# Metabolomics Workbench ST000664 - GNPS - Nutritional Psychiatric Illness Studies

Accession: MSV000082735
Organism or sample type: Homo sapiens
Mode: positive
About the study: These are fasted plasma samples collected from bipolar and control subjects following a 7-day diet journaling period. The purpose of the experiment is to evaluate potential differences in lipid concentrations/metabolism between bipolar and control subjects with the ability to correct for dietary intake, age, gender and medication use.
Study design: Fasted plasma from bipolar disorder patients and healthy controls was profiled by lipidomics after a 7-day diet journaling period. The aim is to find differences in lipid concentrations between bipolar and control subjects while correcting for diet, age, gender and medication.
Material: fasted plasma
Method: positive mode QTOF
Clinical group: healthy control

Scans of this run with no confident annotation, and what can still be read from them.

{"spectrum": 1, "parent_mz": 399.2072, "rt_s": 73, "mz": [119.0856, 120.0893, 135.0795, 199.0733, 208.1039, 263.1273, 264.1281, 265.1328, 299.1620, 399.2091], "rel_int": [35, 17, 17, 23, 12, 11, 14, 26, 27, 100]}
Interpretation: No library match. No confident formula. Small ions: 119.0856 C9H11+.

{"spectrum": 2, "parent_mz": 414.2260, "rt_s": 73, "mz": [119.0853, 133.0647, 135.0808, 207.1015, 263.1270, 397.1987], "rel_int": [17, 6, 13, 10, 72, 100], "ann": ["C9H11+", "C9H9O+", "C9H11O+", "C12H15O3+", "C15H19O4+", "C24H29O5+ (loss of NH3)"]}
Interpretation: Ion C24H32NO5+, likely [M+NH4]+ of C24H28O5; structure open. Estimated probability 0.86.

{"spectrum": 3, "parent_mz": 373.2939, "rt_s": 75, "mz": [81.0721, 163.1456, 235.2338, 245.2238, 253.2538, 263.2343, 281.2493, 355.2822, 356.1056, 373.2896], "rel_int": [5, 5, 5, 7, 5, 10, 28, 100, 10, 10], "ann": ["", "", "", "", "C17H33O+", "", "C18H33O2+ (loss of C3H8O3)", "C21H39O4+ (loss of H2O)", "", ""]}
Interpretation: Tentative composition C21H41O5+. Another ion of the same compound would help confirm this. Estimated probability 0.90.

{"spectrum": 4, "parent_mz": 444.3301, "rt_s": 75, "mz": [121.0667, 133.0865, 165.0857, 209.1168, 277.2181, 315.1817, 391.3232, 409.3238, 427.3045, 444.3312], "rel_int": [8, 9, 9, 5, 13, 52, 4, 4, 53, 100], "ann": ["", "", "", "C12H17O3+", "", "C16H27O6+", "", "", "C24H43O6+ (loss of NH3)", "precursor"]}
Interpretation: [M+NH4]+ of C24H42O6, probably CC(C)(C)CC(C)(C)c1ccc(OCCOCCOCCOCCOCCO)cc1. Likely class: Benzene and substituted derivatives. Estimated probability 0.72.
Chance of each structure for C24H42O6 [M+NH4]+: CC(C)(C)CC(C)(C)c1ccc(OCCOCCOCCOCCOCCO)cc1 (72%); CCCCCC(C)(C)c1ccc(OCCOCCOCCOCCOCCO)cc1 (5%); something else (23%)

{"spectrum": 5, "parent_mz": 478.3185, "rt_s": 75, "mz": [195.0378, 284.2043, 329.1986, 337.2741, 377.0059, 419.1840, 425.3273, 434.2570, 449.2752, 478.3189], "rel_int": [2, 1, 2, 25, 2, 10, 1, 7, 1, 100], "ann": ["", "", "", "C24H35N+•", "", "", "", "C30H32N3+ (loss of C3H8)", "", "precursor"]}
Interpretation: Tentative composition C33H40N3+. Estimated probability 0.59.
Chance of each structure: CCN=C1C=CC(=C(c2ccc(N(CC)CC)cc2)c2ccc(N(CC)CC)cc2)c2ccccc21 as [M+H]+ (39%); cascade blue, CCNc1cc(C(=C2C=CC(=[N+](CC)CC)C=C2)c2ccc(N(CC)CC)cc2)cc2ccccc12 as [M]+ (9%); something else (52%)

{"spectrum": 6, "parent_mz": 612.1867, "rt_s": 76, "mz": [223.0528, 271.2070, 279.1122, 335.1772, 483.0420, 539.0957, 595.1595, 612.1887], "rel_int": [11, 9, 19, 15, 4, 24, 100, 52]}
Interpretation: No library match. Tentative formulas, best first: C22H34N3O17+ (82% of fragment height). Under C22H34N3O17+: main product ions: 595.1595 C22H31N2O17+, 539.0957 C18H23N2O17+, 335.1772 C21H23N2O2+, 279.1122 C17H15N2O2+, 271.2070 C19H27O+.

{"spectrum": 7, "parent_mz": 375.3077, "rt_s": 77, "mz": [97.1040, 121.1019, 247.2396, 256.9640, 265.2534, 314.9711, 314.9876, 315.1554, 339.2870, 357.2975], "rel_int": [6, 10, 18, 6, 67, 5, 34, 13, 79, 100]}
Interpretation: Tentative composition C21H43O5+. Another ion of the same compound would help confirm this.

{"spectrum": 8, "parent_mz": 390.3188, "rt_s": 78, "mz": [281.2476, 299.2572, 355.2839, 373.2946, 390.3192], "rel_int": [15, 4, 100, 14, 5], "ann": ["C18H33O2+", "C18H35O3+ (loss of C3H9NO2)", "C21H39O4+ (loss of H2O + NH3)", "C21H41O5+ (loss of NH3)", "precursor"]}
Interpretation: Ion C21H44NO5+, likely [M+NH4]+ of C21H40O5; structure open. Likely class: Glycerolipids. Estimated probability 0.99.

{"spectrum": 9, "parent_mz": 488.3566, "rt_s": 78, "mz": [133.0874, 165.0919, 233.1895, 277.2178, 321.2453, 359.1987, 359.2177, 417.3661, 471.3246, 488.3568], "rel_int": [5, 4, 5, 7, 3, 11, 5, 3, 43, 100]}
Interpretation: Ion formula C26H50NO7+; adduct and structure open. A better scan would help confirm this.

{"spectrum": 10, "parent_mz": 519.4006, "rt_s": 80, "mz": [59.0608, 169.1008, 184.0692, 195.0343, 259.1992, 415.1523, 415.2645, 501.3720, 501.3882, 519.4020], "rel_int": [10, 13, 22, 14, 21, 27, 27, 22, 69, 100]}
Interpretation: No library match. No confident formula. Small ions: 169.1008 C13H13+, 59.0608 C2H7N2+.

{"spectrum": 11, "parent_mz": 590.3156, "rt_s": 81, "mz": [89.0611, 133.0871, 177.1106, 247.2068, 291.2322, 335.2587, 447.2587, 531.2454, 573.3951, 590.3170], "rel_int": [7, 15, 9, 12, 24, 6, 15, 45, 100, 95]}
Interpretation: Tentative composition C30H50NNaO7P+. A better scan would help confirm this.

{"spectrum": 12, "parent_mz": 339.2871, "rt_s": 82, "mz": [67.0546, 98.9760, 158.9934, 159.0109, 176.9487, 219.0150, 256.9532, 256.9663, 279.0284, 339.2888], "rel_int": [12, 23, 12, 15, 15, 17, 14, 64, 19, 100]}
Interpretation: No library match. No confident formula. Small ions: 67.0546 C5H7+.

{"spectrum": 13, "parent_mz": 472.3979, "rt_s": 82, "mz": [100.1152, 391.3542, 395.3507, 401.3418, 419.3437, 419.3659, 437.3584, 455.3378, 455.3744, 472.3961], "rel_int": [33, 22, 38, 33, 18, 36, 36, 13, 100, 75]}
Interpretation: Tentative composition C27H54NO5+. A better scan would help confirm this.

{"spectrum": 14, "parent_mz": 548.3325, "rt_s": 83, "mz": [124.9970, 184.0732, 286.1055, 407.2579, 487.2342, 505.2359, 531.3756, 548.3344], "rel_int": [3, 58, 3, 3, 3, 13, 7, 100], "ann": ["", "C5H15NO4P+", "", "C20H40O6P+", "", "", "", "precursor"]}
Interpretation: Tentative composition C27H51NO8P+. Estimated probability 0.82.

{"spectrum": 15, "parent_mz": 426.3001, "rt_s": 95, "mz": [59.0613, 83.0864, 100.1133, 103.0374, 119.0861, 327.1974, 363.2998, 373.3125, 391.3162, 426.2972], "rel_int": [9, 9, 83, 7, 26, 5, 13, 9, 9, 100], "ann": ["", "C6H11+", "C6H14N+", "", "C9H11+", "C21H27O3+ (loss of C6H13N)", "", "", "", "precursor"]}
Interpretation: Tentative composition C27H40NO3+. Estimated probability 0.85.

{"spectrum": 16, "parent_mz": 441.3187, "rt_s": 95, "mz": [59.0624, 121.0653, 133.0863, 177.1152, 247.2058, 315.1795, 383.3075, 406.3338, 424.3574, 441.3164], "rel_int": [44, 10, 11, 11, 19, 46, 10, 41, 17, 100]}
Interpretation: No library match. No confident formula. Small ions: 121.0653 C8H9O+.

{"spectrum": 17, "parent_mz": 469.3863, "rt_s": 96, "mz": [291.2319, 349.1653, 349.3450, 367.3632, 397.3433, 405.3695, 415.3580, 433.3658, 451.3730, 469.3860], "rel_int": [25, 9, 9, 11, 16, 8, 100, 88, 18, 95], "ann": ["", "", "C24H45O+", "", "", "", "C28H47O2+ (loss of 3 H2O)", "C28H49O3+ (loss of 2 H2O)", "", "precursor"]}
Interpretation: Ion C28H53O5+, likely [M+H]+ of C28H52O5; structure open. A better scan would help confirm this. Estimated probability 0.72.

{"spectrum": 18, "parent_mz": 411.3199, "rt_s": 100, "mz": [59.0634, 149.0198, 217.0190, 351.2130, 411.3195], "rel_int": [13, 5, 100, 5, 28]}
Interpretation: Tentative composition C23H43N2O4+. Another ion of the same compound would help confirm this. Some main peaks are unassigned, so the spectrum may be mixed.

{"spectrum": 19, "parent_mz": 556.4413, "rt_s": 101, "mz": [89.0603, 133.0858, 177.1126, 371.2275, 497.3410, 498.3443, 503.4087, 521.4194, 539.4213, 556.4415], "rel_int": [6, 12, 6, 44, 4, 26, 6, 21, 12, 100], "ann": ["C4H9O2+", "C6H13O3+", "C8H17O4+", "C16H35O9+", "", "", "", "", "", "precursor"]}
Interpretation: Tentatively Octaethylene glycol monododecyl ether, CCCCCCCCCCCCOCCOCCOCCOCCOCCOCCOCCOCCO or a related isomer (C28H58O9, [M+NH4]+). Likely class: Organooxygen compounds. Estimated probability 0.60.
Chance of each structure for C28H58O9 [M+NH4]+: Octaethylene glycol monododecyl ether, CCCCCCCCCCCCOCCOCCOCCOCCOCCOCCOCCOCCO (60%); CCCCCCCCCCC(C)OCCOCCOCCOCCOCCOCCOCCOCCO (in silico) (3%); something else (37%)

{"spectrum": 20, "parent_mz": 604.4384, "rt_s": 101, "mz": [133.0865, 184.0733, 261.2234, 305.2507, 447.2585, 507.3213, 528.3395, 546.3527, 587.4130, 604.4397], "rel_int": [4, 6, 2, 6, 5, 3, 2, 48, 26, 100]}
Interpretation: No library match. No confident formula. Losses from the precursor: NH3 to 587.4130. Small ions: 133.0865 C6H13O3+.

{"spectrum": 21, "parent_mz": 560.3071, "rt_s": 110, "mz": [104.1075, 133.0847, 261.2195, 305.2461, 349.2805, 403.2316, 501.2348, 504.2725, 543.3881, 560.3085], "rel_int": [4, 1, 1, 3, 1, 3, 20, 2, 14, 100], "ann": ["C5H14NO+", "", "", "C20H33O2+", "", "", "C23H43KO7P+ (loss of C3H9N)", "", "", "precursor"]}
Interpretation: Likely the lipid LPC 18:1 (C26H52NO7P, [M+K]+). Estimated probability 0.72.

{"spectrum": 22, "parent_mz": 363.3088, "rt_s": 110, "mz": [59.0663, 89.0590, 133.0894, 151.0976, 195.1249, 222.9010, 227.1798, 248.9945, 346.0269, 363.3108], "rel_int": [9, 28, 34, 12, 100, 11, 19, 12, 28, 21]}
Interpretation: Ion formula C20H43O5+; adduct and structure open. A better scan would help confirm this. Some main peaks are unassigned, so the spectrum may be mixed.

{"spectrum": 23, "parent_mz": 424.3615, "rt_s": 110, "mz": [89.0610, 133.0860, 177.1124, 239.1501, 407.3368, 424.3630], "rel_int": [17, 24, 6, 100, 47, 62], "ann": ["", "", "", "C10H23O6+", "C22H47O6+ (loss of NH3)", "precursor"]}
Interpretation: Likely Laureth-5, CCCCCCCCCCCCOCCOCCOCCOCCOCCO or a close isomer (C22H46O6, [M+NH4]+). Likely class: Organooxygen compounds. Estimated probability 0.78.
Chance of each structure for C22H46O6 [M+NH4]+: Laureth-5, CCCCCCCCCCCCOCCOCCOCCOCCOCCO (78%); CCCCCCCCCCC(C)OCCOCCOCCOCCOCCO (4%); something else (18%)

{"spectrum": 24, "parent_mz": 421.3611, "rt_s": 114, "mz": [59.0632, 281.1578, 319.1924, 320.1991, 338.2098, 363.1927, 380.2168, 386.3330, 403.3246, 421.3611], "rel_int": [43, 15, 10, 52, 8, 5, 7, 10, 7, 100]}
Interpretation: Ion formula C22H49N2O5+; adduct and structure open. Another ion of the same compound would help confirm this.

{"spectrum": 25, "parent_mz": 336.3103, "rt_s": 115, "mz": [89.0612, 133.0868, 151.0967, 319.2847], "rel_int": [28, 9, 100, 42], "ann": ["", "", "C6H15O4+", "C18H39O4+ (loss of NH3)"]}
Interpretation: Tentatively Triethylene Glycol Monododecyl Ether, CCCCCCCCCCCCOCCOCCOCCO or a related isomer (C18H38O4, [M+NH4]+). Likely class: Organooxygen compounds. Estimated probability 0.70.
Chance of each structure for C18H38O4 [M+NH4]+: Triethylene Glycol Monododecyl Ether, CCCCCCCCCCCCOCCOCCOCCO (70%); 2-[2-[2-(10-methylundecoxy)ethoxy]ethoxy]ethanol, CC(C)CCCCCCCCCOCCOCCOCCO (6%); 2-[2-[2-(3-methylundecoxy)ethoxy]ethoxy]ethanol, CCCCCCCCC(C)CCOCCOCCOCCO (5%); 2-[2-[2-(9-methylundecoxy)ethoxy]ethoxy]ethanol, CCC(C)CCCCCCCCOCCOCCOCCO (4%); 2-[2-[2-(5-methylundecoxy)ethoxy]ethoxy]ethanol, CCCCCCC(C)CCCCOCCOCCOCCO (3%); something else (12%)

{"spectrum": 26, "parent_mz": 380.3362, "rt_s": 115, "mz": [89.0608, 133.0863, 151.0951, 177.1118, 195.1225, 320.1966, 363.3105, 380.3365], "rel_int": [20, 22, 4, 8, 100, 31, 86, 35], "ann": ["", "", "", "", "C8H19O5+", "", "C20H43O5+ (loss of NH3)", "precursor"]}
Interpretation: Likely 3,6,9,12-Tetraoxatetracosan-1-ol, CCCCCCCCCCCCOCCOCCOCCOCCO or a close isomer (C20H42O5, [M+NH4]+). Likely class: Organooxygen compounds. Estimated probability 0.78.
Chance of each structure for C20H42O5 [M+NH4]+: 3,6,9,12-Tetraoxatetracosan-1-ol, CCCCCCCCCCCCOCCOCCOCCOCCO (78%); 2-[2-[2-[2-(3-methylundecoxy)ethoxy]ethoxy]ethoxy]ethanol, CCCCCCCCC(C)CCOCCOCCOCCOCCO (4%); something else (18%)

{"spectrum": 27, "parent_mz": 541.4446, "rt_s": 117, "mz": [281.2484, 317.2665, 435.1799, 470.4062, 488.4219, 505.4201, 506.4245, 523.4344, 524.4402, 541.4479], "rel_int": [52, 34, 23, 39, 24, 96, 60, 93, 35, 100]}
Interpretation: Tentative composition C32H61O6+. A better scan would help confirm this.

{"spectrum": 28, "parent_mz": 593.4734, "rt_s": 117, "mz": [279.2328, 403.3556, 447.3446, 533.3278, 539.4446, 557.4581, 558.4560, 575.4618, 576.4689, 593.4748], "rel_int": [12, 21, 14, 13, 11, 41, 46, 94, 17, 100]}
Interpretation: Tentative composition C36H65O6+. A better scan would help confirm this.

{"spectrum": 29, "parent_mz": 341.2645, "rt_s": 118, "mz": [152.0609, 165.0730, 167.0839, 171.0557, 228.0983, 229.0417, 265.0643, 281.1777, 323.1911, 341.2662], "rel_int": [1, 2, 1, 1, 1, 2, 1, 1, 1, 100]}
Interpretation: Ion formula C18H38NaO4+; adduct and structure open. Another ion of the same compound would help confirm this.

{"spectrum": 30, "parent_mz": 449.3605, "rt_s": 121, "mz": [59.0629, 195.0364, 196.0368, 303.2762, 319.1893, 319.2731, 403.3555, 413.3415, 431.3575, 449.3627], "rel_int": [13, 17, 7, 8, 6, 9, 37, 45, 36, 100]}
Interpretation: Tentative composition C28H49O4+. A better scan would help confirm this.

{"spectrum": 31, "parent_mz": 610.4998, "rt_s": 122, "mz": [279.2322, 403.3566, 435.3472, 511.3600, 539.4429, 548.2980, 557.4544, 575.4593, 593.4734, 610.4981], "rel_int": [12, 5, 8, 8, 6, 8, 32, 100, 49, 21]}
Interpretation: Ion formula C36H68NO6+; adduct and structure open. A better scan would help confirm this.

{"spectrum": 32, "parent_mz": 409.3295, "rt_s": 123, "mz": [151.0741, 163.0762, 165.0912, 177.0906, 179.1068, 191.1077, 205.1216, 321.2374, 391.3184, 409.3297], "rel_int": [17, 8, 16, 17, 8, 9, 12, 8, 11, 100], "ann": ["", "C10H11O2+", "C10H13O2+", "C11H13O2+", "C11H15O2+", "C12H15O2+", "C13H17O2+", "", "C25H43O3+ (loss of H2O)", "precursor"]}
Interpretation: Tentative composition C25H45O4+. A better scan would help confirm this. Estimated probability 0.78.

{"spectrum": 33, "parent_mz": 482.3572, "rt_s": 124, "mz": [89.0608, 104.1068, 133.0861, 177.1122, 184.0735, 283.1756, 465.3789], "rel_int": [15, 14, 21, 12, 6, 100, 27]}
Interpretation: Tentative composition C24H53NO6P+.

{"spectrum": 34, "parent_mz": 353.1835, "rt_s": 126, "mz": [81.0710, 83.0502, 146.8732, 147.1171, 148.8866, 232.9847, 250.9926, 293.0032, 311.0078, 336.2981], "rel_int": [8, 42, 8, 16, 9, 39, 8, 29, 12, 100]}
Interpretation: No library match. No confident formula. Small ions: 147.1171 C11H15+, 83.0502 C5H7O+, 81.0710 C6H9+.
